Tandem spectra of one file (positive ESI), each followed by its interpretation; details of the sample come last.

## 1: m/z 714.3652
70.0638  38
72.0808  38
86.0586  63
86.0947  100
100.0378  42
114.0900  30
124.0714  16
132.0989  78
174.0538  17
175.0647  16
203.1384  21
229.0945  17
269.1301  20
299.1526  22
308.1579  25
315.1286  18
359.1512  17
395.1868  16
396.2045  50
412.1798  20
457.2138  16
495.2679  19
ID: Low-mass fragments fit 86.0947 C5H12N+, 86.0586 C4H8NO+, 72.0808 C4H10N+, 70.0638 C4H8N+. Commonly read as 86.0947 (leucine or isoleucine immonium), 70.0638 (proline immonium), though other structures fit. Elutes at 95 s.

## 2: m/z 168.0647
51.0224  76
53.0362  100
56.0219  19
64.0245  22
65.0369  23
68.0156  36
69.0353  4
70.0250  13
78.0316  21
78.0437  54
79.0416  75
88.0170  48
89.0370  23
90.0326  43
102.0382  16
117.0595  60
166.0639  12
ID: Likely formula C8H9NO3 ([M+H]+, ion C8H10NO3+). Much of the strong signal is not assigned to this ion. Elutes at 92 s.

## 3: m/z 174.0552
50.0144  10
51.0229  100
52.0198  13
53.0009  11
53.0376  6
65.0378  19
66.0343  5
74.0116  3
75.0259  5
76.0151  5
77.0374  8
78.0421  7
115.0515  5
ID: Tentative composition C10H8NO2+. A better scan would help confirm this. Elutes at 92 s.
Peak formulas, by exact mass: 51.0229 C4H3+ | 53.0009 C3HO+ | 53.0376 C4H5+ | 65.0378 C5H5+ | 66.0343 C4H4N+ | 77.0374 C6H5+

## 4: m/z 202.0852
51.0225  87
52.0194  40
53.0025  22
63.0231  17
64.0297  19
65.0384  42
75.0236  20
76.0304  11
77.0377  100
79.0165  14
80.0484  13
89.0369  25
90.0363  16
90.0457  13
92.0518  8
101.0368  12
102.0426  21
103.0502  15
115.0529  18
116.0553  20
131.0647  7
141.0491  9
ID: Tentative composition C12H12NO2+. A better scan would help confirm this. Elutes at 98 s.
Peak formulas, by exact mass: 51.0225 C4H3+ | 52.0194 C3H2N+ | 53.0025 C3HO+ | 63.0231 C5H3+ | 65.0384 C5H5+ | 77.0377 C6H5+ | 79.0165 C5H3O+ | 80.0484 C5H6N+ | 89.0369 C7H5+ | 101.0368 C8H5+ | 115.0529 C9H7+

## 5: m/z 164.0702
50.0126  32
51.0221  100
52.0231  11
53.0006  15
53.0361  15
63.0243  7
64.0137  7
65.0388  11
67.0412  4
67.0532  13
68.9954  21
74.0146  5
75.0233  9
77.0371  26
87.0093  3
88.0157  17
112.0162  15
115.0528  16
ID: Tentative composition C9H10NO2+. Elutes at 94 s.
Peak formulas, by exact mass: 51.0221 C4H3+ | 53.0006 C3HO+ | 63.0243 C5H3+ | 65.0388 C5H5+ | 67.0532 C5H7+ | 68.9954 C3HO2+ | 77.0371 C6H5+

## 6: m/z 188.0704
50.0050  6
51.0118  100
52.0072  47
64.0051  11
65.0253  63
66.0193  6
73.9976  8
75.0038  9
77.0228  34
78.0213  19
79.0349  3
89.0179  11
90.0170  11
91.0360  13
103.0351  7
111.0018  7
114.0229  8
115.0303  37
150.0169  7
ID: Composition C11H10NO2+; not identified further. A better scan would help confirm this. Much of the strong signal is not assigned to this ion. Elutes at 98 s.

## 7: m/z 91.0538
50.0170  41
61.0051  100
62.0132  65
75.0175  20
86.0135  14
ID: Composition C7H7+; not identified further. A better scan would help confirm this. Much of the strong signal is not assigned to this ion. Elutes at 91 s.

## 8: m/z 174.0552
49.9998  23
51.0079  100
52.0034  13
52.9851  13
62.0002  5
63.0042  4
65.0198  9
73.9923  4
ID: Composition C10H8NO2+; not identified further. A better scan would help confirm this. Much of the strong signal is not assigned to this ion. Elutes at 88 s.

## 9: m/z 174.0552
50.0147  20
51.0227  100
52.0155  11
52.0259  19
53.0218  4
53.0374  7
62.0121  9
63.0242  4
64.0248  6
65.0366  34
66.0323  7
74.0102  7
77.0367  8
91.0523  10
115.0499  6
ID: Composition C10H8NO2+; not identified further. A better scan would help confirm this. Elutes at 90 s.
Peak formulas, by exact mass: 51.0227 C4H3+ | 53.0374 C4H5+ | 66.0323 C4H4N+ | 77.0367 C6H5+

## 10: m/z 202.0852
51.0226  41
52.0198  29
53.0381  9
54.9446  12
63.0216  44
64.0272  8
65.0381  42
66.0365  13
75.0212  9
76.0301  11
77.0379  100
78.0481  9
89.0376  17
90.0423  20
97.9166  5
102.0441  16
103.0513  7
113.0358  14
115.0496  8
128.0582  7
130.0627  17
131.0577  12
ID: Tentative composition C12H12NO2+. A better scan would help confirm this. Elutes at 95 s.
Peak formulas, by exact mass: 51.0226 C4H3+ | 53.0381 C4H5+ | 63.0216 C5H3+ | 65.0381 C5H5+ | 77.0379 C6H5+ | 89.0376 C7H5+

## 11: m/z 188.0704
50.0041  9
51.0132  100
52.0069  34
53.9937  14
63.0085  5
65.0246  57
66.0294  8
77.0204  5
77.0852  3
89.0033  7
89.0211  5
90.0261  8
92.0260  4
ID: Composition C11H10NO2+; not identified further. A better scan would help confirm this. Much of the strong signal is not assigned to this ion. Elutes at 98 s.

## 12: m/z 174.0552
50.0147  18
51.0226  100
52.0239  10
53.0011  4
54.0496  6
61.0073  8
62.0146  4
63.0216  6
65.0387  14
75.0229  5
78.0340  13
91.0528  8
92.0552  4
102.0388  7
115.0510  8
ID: Tentative composition C10H8NO2+. A better scan would help confirm this. Elutes at 91 s.
Possible structures for C10H7NO2 [M+H]+ (probability): 4-quinolinecarboxylic acid, O=C(O)c1ccnc2ccccc12 10% | quinolin-1-ium-1-carboxylic acid, O=C([O-])[n+]1cccc2ccccc21 5% | O=c1oc2cccc3c2n1CC=C3 3% | none of these 82%
Peak formulas, by exact mass: 51.0226 C4H3+ | 63.0216 C5H3+ | 65.0387 C5H5+ | 78.0340 C5H4N+ | 91.0528 C7H7+

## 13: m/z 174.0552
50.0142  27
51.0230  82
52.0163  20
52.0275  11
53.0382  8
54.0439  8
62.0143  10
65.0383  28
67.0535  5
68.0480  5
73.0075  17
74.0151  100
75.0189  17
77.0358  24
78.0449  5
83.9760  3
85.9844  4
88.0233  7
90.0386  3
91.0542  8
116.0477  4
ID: Tentative composition C10H8NO2+. A better scan would help confirm this. Elutes at 95 s.
Peak formulas, by exact mass: 51.0230 C4H3+ | 53.0382 C4H5+ | 65.0383 C5H5+ | 91.0542 C7H7+ | 116.0477 C8H6N+

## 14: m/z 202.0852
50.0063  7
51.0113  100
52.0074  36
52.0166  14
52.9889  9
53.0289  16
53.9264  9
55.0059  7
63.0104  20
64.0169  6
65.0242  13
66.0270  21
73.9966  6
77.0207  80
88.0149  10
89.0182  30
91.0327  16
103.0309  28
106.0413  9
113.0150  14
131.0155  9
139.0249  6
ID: Tentative composition C12H12NO2+. A better scan would help confirm this. Much of the strong signal is not assigned to this ion. Elutes at 98 s.

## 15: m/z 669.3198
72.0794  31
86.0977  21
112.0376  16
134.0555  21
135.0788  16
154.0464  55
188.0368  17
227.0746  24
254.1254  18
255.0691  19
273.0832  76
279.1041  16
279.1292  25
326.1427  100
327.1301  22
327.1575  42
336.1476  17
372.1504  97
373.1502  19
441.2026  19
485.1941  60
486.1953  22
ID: Low-mass fragments fit 86.0977 C5H12N+, 72.0794 C4H10N+. Commonly read as 86.0977 (leucine or isoleucine immonium), though other structures fit. Elutes at 91 s.

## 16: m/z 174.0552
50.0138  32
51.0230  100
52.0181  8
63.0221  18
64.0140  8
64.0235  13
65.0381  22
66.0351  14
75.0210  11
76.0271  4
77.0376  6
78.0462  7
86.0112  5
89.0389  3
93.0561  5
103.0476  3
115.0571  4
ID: Tentative composition C10H8NO2+. A better scan would help confirm this. Elutes at 90 s.
Possible structures for C10H7NO2 [M+H]+ (probability): 4-quinolinecarboxylic acid, O=C(O)c1ccnc2ccccc12 11% | quinolin-1-ium-1-carboxylic acid, O=C([O-])[n+]1cccc2ccccc21 6% | O=c1oc2cccc3c2n1CC=C3 4% | none of these 79%
Peak formulas, by exact mass: 51.0230 C4H3+ | 63.0221 C5H3+ | 65.0381 C5H5+ | 66.0351 C4H4N+ | 77.0376 C6H5+

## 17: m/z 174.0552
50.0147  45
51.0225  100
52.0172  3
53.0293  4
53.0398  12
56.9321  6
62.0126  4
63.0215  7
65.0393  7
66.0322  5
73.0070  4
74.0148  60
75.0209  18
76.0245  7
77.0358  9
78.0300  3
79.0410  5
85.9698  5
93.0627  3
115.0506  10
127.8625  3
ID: Tentative composition C10H8NO2+. A better scan would help confirm this. Elutes at 96 s.
Peak formulas, by exact mass: 51.0225 C4H3+ | 53.0398 C4H5+ | 63.0215 C5H3+ | 65.0393 C5H5+ | 66.0322 C4H4N+

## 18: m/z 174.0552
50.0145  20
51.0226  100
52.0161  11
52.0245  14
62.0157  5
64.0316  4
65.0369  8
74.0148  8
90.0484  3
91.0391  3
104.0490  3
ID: Tentative composition C10H8NO2+. A better scan would help confirm this. Elutes at 97 s.
Peak formulas, by exact mass: 51.0226 C4H3+ | 65.0369 C5H5+

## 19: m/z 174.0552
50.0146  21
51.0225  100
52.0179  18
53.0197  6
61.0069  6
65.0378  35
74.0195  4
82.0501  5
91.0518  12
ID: Tentative composition C10H8NO2+. A better scan would help confirm this. Elutes at 89 s.
Peak formulas, by exact mass: 51.0225 C4H3+ | 52.0179 C3H2N+ | 65.0378 C5H5+

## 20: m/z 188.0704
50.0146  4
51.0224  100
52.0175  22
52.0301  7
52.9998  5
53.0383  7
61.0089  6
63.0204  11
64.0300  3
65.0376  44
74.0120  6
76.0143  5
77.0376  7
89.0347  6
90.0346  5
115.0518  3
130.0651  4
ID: Tentative composition C11H10NO2+. Elutes at 98 s.
Peak formulas, by exact mass: 51.0224 C4H3+ | 52.0175 C3H2N+ | 53.0383 C4H5+ | 65.0376 C5H5+ | 77.0376 C6H5+ | 90.0346 C6H4N+ | 130.0651 C9H8N+

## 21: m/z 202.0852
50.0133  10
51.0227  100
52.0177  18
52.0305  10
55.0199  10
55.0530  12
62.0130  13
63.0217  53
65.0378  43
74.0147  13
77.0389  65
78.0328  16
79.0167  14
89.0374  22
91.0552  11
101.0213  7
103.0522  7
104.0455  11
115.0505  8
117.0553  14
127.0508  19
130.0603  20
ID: Tentative composition C12H12NO2+. Elutes at 96 s.
Possible structures for C12H11NO2 [M+H]+ (probability): 1-(2,6-dimethylphenyl)pyrrole-2,5-dione, Cc1cccc(C)c1N1C(=O)C=CC1=O 8% | 1-methyl-3-(2-oxopropylidene)indol-2-one, CC(=O)C=C1C(=O)N(C)c2ccccc21 5% | none of these 87%
Peak formulas, by exact mass: 51.0227 C4H3+ | 52.0177 C3H2N+ | 55.0530 C4H7+ | 63.0217 C5H3+ | 65.0378 C5H5+ | 77.0389 C6H5+ | 78.0328 C5H4N+ | 79.0167 C5H3O+ | 89.0374 C7H5+ | 91.0552 C7H7+

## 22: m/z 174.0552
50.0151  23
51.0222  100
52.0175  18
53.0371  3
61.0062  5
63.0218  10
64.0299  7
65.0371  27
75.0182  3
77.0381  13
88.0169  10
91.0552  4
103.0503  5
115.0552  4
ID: Tentative composition C10H8NO2+. A better scan would help confirm this. Elutes at 89 s.
Peak formulas, by exact mass: 51.0222 C4H3+ | 52.0175 C3H2N+ | 63.0218 C5H3+ | 65.0371 C5H5+ | 77.0381 C6H5+

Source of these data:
Species: Antarctic bacteria
MS platform: Agilent QTOF
Preparation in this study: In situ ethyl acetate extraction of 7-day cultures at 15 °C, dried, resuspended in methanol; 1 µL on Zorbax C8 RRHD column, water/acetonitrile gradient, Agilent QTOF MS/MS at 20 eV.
Sample: medium: YES
Dataset: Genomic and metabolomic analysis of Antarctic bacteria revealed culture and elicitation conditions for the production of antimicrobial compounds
